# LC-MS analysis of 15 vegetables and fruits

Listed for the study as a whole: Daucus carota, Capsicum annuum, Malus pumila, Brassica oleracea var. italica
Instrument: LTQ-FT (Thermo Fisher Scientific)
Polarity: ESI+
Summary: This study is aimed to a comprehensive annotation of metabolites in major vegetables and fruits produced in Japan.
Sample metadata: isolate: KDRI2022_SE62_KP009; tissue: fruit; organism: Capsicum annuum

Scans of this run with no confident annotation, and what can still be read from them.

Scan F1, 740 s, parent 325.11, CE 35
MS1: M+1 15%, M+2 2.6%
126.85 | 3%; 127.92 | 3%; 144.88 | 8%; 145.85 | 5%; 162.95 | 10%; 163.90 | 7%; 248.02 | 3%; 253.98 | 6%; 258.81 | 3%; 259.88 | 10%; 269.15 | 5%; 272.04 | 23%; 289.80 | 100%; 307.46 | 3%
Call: Ion formula probably C12H21O10+. The call may need more than this one scan.

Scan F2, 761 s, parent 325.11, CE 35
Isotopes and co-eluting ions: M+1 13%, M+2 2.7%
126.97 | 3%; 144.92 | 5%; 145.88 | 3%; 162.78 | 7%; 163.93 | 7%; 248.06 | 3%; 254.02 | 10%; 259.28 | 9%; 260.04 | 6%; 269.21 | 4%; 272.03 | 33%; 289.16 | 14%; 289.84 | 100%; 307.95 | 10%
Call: Ion formula probably C12H21O10+. The call may need more than this one scan.

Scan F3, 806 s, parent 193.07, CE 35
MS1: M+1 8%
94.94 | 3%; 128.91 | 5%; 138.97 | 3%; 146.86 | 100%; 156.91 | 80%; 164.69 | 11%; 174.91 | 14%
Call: Ion formula probably C7H13O6+. The call may need more than this one scan.

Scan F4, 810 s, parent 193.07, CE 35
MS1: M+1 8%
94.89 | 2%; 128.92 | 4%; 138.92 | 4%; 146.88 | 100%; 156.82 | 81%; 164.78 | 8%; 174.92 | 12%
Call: Ion formula probably C7H13O6+. The call may need more than this one scan.

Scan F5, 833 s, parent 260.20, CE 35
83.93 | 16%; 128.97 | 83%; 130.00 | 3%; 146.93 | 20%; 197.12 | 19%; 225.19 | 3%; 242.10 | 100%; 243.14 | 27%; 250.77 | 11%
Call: Ion formula probably C12H26N3O3+. The call may need more than this one scan.

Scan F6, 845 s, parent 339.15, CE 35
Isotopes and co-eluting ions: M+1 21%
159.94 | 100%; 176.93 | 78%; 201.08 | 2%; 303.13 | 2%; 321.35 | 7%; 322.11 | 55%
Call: Ion formula probably C16H23N2O6+. The call may need more than this one scan.

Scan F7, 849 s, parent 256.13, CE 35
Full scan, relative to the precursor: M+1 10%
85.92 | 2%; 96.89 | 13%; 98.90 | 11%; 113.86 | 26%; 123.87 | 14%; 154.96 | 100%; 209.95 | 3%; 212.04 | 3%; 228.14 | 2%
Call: Ion formula probably C11H18N3O4+. The call may need more than this one scan.

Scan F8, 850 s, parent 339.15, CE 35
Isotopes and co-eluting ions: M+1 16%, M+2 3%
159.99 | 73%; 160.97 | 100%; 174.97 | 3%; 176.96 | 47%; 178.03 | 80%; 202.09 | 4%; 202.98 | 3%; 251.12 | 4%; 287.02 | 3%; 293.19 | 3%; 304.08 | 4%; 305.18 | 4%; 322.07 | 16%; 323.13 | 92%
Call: Ion formula probably C16H23N2O6+. The call may need more than this one scan.

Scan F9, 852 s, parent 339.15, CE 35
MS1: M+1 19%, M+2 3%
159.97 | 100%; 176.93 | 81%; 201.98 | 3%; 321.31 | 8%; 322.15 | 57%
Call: Ion formula probably C16H23N2O6+. The call may need more than this one scan.

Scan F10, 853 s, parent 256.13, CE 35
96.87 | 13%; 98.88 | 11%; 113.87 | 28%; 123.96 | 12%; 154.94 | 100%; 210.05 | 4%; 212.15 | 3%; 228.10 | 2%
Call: Ion formula probably C11H18N3O4+. The call may need more than this one scan.

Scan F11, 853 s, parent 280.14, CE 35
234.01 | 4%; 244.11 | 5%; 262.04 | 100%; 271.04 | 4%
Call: Ion formula probably C11H22NO7+. The call may need more than this one scan.

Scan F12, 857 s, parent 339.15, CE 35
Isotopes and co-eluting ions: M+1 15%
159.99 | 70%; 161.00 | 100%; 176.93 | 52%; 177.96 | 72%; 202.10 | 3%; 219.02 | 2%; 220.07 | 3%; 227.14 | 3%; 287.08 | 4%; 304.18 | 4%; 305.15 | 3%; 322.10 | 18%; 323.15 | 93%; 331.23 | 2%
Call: Ion formula probably C16H23N2O6+. The call may need more than this one scan.

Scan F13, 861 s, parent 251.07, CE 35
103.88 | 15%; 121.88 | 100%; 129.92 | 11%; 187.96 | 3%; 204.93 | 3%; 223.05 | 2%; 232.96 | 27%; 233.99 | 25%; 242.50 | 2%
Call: Ion formula probably C8H15N2O5S+. The call may need more than this one scan.

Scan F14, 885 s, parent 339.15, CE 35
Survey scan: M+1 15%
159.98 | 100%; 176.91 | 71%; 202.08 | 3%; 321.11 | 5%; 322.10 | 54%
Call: Ion formula probably C16H23N2O6+. The call may need more than this one scan.

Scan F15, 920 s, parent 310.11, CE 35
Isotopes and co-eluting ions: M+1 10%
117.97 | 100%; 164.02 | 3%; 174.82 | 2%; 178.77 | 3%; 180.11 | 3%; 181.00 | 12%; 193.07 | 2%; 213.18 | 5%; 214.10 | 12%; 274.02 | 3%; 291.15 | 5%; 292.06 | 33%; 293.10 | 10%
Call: Ion formula probably C11H20NO9+. The call may need more than this one scan.

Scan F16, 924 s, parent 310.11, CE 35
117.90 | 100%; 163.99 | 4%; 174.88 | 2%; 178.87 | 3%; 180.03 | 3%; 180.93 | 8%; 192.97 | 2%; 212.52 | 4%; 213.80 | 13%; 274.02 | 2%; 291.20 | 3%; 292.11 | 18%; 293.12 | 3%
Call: Ion formula probably C11H20NO9+. The call may need more than this one scan.

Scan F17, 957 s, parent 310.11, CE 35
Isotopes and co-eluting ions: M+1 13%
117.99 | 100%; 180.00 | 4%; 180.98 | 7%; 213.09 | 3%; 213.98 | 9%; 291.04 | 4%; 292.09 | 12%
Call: Ion formula probably C11H20NO9+. The call may need more than this one scan.

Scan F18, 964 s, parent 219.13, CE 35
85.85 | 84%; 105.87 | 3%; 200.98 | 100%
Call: Ion formula probably C9H19N2O4+. The call may need more than this one scan.

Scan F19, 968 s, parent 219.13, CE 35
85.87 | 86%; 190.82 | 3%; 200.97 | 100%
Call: Ion formula probably C9H19N2O4+. The call may need more than this one scan.

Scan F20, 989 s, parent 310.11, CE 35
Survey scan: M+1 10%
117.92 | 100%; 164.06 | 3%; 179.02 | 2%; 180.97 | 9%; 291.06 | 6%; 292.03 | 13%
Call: Ion formula probably C11H20NO9+. The call may need more than this one scan.

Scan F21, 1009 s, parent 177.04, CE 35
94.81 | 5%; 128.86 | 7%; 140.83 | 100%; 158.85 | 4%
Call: Ion formula probably C6H9O6+. The call may need more than this one scan.

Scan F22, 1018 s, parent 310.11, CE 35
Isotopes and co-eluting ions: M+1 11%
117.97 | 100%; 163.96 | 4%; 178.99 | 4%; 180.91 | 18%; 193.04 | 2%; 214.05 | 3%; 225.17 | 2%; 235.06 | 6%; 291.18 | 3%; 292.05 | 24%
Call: Ion formula probably C11H20NO9+. The call may need more than this one scan.

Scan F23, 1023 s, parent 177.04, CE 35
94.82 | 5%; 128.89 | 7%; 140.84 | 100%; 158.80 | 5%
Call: Ion formula probably C6H9O6+. The call may need more than this one scan.

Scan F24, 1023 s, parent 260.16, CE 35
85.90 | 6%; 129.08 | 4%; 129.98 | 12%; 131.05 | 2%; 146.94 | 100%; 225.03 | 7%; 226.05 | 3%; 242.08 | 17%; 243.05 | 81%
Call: Ion formula probably C11H22N3O4+. The call may need more than this one scan.

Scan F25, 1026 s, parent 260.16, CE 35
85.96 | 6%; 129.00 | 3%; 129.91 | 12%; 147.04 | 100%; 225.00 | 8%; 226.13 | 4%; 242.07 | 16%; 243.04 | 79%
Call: Ion formula probably C11H22N3O4+. The call may need more than this one scan.

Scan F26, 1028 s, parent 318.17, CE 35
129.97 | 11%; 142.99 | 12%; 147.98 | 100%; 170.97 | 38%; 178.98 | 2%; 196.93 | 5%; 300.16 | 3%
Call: Ion formula probably C13H24N3O6+. The call may need more than this one scan.

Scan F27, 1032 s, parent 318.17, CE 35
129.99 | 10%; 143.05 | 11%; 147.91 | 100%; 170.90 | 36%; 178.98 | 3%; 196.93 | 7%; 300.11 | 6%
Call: Ion formula probably C13H24N3O6+. The call may need more than this one scan.

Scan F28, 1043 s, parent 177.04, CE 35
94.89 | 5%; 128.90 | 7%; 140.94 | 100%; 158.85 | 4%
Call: Ion formula probably C6H9O6+. The call may need more than this one scan.

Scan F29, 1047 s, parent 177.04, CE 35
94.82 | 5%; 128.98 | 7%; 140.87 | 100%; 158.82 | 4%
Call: Ion formula probably C6H9O6+. The call may need more than this one scan.
